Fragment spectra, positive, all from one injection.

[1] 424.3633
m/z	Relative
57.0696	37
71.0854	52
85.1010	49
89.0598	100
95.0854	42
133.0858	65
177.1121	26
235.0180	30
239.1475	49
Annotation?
[M+NH4]+ of C22H46O6; probably Laureth-5, CCCCCCCCCCCCOCCOCCOCCOCCOCCO or a near isomer. The spectrum may be mixed. tR 2.8 min. CE 30.
Fragment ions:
95.0854: C7H11+
85.1010: C6H13+
71.0854: C5H11+
57.0696: C4H9+
Chance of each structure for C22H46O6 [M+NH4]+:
Laureth-5, CCCCCCCCCCCCOCCOCCOCCOCCOCCO, p=0.70
not listed, p=0.30

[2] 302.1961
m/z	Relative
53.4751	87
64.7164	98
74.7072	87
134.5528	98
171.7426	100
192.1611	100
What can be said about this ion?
Ion formula probably C15H28NO5+. A better scan would help confirm this. Some main peaks are unassigned, so the spectrum may be mixed. tR 2.8 min. CE 30.

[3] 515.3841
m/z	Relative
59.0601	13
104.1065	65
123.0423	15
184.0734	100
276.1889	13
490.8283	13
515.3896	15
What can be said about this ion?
Fragments with one fitting formula: 104.1065 C5H14NO+, 59.0601 C2H7N2+. Possible markers: 104.1065 (choline). tR 2.8 min. CE 30.

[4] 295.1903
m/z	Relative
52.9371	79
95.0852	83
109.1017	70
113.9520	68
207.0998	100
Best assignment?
Ion formula probably C17H27O4+. The spectrum may be mixed. tR 2.8 min. CE 30.

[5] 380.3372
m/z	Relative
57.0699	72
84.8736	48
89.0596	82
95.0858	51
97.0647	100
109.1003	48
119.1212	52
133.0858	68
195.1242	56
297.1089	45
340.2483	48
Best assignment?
[M+NH4]+ of C20H42O5; probably 3,6,9,12-Tetraoxatetracosan-1-ol, CCCCCCCCCCCCOCCOCCOCCOCCO or a near isomer. The spectrum may be mixed. tR 2.8 min. CE 30.
Fragment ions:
109.1003: C8H13+
97.0647: C6H9O+
95.0858: C7H11+
57.0699: C4H9+
Chance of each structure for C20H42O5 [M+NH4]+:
3,6,9,12-Tetraoxatetracosan-1-ol, CCCCCCCCCCCCOCCOCCOCCOCCO, p=0.71
not listed, p=0.29

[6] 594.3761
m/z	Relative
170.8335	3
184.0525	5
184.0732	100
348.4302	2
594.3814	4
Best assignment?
Probably PC 21:1;O, C29H56NO9P, as [M+H]+. tR 2.8 min. CE 30.
Fragment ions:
594.3814: C29H57NO9P+ (precursor)
184.0732: C5H15NO4P+

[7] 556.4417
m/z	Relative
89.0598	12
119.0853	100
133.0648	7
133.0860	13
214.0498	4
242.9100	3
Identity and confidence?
[M+NH4]+ of C28H58O9; probably Octaethylene glycol monododecyl ether, CCCCCCCCCCCCOCCOCCOCCOCCOCCOCCOCCOCCO or a near isomer. tR 2.8 min. CE 30.
Fragment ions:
133.0860: C6H13O3+
133.0648: C9H9O+
119.0853: C9H11+
89.0598: C4H9O2+
Chance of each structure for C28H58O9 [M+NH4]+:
Octaethylene glycol monododecyl ether, CCCCCCCCCCCCOCCOCCOCCOCCOCCOCCOCCOCCO, p=0.76
not listed, p=0.24

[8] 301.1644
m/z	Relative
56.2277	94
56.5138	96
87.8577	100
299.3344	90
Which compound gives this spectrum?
Ion formula probably C15H25O6+. Another ion of the same compound would help confirm this. Some main peaks are unassigned, so the spectrum may be mixed. tR 2.8 min. CE 30.

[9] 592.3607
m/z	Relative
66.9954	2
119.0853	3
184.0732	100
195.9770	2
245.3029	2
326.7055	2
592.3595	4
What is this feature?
Ion formula probably C29H55NO9P+. A better scan would help confirm this. tR 2.8 min. CE 30.
Fragment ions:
592.3595: C29H55NO9P+ (precursor)
184.0732: C5H15NO4P+

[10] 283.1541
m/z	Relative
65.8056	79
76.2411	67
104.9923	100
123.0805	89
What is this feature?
Ion formula probably C15H23O5+. A better scan would help confirm this. Some main peaks are unassigned, so the spectrum may be mixed. The spectrum may be mixed. tR 2.8 min. CE 30.

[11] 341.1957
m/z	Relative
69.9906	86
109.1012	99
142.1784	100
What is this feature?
Ion formula probably C18H29O6+. A better scan would help confirm this. The spectrum may be mixed. tR 2.8 min. CE 30.

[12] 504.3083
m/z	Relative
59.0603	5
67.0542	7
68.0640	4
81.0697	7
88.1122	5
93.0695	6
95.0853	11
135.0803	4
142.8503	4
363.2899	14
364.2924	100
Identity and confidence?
The ion is C25H47NO7P+. A better scan would help confirm this. tR 2.8 min. CE 30.

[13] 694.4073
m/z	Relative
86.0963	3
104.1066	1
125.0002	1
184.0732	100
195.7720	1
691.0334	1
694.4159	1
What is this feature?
Tentative formulas, best first: C37H61NO9P+, score 0.67. Top candidate: [M+H]+ of C37H60NO9P. tR 2.8 min. CE 30.

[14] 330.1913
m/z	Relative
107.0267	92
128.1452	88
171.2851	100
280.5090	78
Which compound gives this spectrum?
Ion formula probably C16H28NO6+. A better scan would help confirm this. Some main peaks are unassigned, so the spectrum may be mixed. The spectrum may be mixed. tR 2.8 min. CE 30.

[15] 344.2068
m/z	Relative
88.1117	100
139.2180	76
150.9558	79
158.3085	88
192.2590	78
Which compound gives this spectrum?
The ion is C17H30NO6+. Another ion of the same compound would help confirm this. Some main peaks are unassigned, so the spectrum may be mixed. tR 2.8 min. CE 30.

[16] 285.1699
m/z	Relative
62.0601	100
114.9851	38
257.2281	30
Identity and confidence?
Ion formula probably C15H25O5+. A better scan would help confirm this. Some main peaks are unassigned, so the spectrum may be mixed. The spectrum may be mixed. tR 2.8 min. CE 30.

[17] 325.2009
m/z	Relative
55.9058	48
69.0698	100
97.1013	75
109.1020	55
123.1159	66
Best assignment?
The ion is C18H29O5+. A better scan would help confirm this. The spectrum may be mixed. tR 2.8 min. CE 30.
Fragment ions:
123.1159: C9H15+
97.1013: C7H13+
69.0698: C5H9+

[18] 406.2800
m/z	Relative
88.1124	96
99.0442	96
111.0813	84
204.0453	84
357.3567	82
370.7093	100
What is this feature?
Ion formula probably C20H40NO7+. A better scan would help confirm this. The spectrum may be mixed. tR 2.8 min. CE 30.

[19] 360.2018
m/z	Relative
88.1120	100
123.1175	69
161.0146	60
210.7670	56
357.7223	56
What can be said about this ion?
Ion formula probably C17H30NO7+. A better scan would help confirm this. Some main peaks are unassigned, so the spectrum may be mixed. The spectrum may be mixed. tR 2.8 min. CE 30.

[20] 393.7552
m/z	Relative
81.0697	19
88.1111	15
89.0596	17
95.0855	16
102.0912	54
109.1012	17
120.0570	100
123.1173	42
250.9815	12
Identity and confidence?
Fragments with one fitting formula: 109.1012 C8H13+, 102.0912 C5H12NO+, 95.0855 C7H11+, 89.0596 C4H9O2+, 81.0697 C6H9+. Possible markers: 89.0596 (polyethylene glycol unit). The spectrum may be mixed. tR 2.8 min. CE 30.

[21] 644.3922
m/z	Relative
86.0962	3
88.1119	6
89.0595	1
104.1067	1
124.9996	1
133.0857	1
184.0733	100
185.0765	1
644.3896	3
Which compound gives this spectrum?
A weak lead: PS 27:2, C33H60NO10P, [M+H-H2O]+. Another ion of the same compound would help confirm this. tR 2.9 min. CE 30.
Fragment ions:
644.3896: C33H59NO9P+ (precursor)
184.0733: C5H15NO4P+
88.1119: C5H14N+

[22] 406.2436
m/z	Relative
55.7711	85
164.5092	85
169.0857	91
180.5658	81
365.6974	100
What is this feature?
Ion formula probably C19H36NO8+. A better scan would help confirm this. Some main peaks are unassigned, so the spectrum may be mixed. tR 2.9 min. CE 30.

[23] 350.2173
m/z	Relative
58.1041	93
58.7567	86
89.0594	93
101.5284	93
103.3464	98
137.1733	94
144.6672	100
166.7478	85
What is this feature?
Ion formula probably C16H32NO7+. A better scan would help confirm this. Some main peaks are unassigned, so the spectrum may be mixed. tR 2.9 min. CE 30.

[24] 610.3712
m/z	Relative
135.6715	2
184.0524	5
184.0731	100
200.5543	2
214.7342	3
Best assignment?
A weak lead: PC 21:1;O2, C29H56NO10P, [M+H]+. A better scan would help confirm this. tR 2.9 min. CE 30.
Fragment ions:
184.0731: C5H15NO4P+

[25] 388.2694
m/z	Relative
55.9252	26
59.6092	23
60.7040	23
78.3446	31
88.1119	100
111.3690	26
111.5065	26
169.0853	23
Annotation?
Ion formula probably C20H38NO6+. Some main peaks are unassigned, so the spectrum may be mixed. The spectrum may be mixed. tR 2.9 min. CE 30.

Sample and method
Species: Caenorhabditis elegans
Acquired on: Thermo Orbitrap ID-X Tribrid
Sample: time: day 1 adult; method: positive mode lipidomics, C18; genotype: osm-8(dr170) ptr-23(dr180) double mutant; material: whole worms (day 1 adults); medium: NGM plates with OP50, 51 mM NaCl; chromatography: Reversed phase; Thermo Accucore Vanquish C18+ UHPLC (100 x 2.1mm, 1.5um)
Dataset: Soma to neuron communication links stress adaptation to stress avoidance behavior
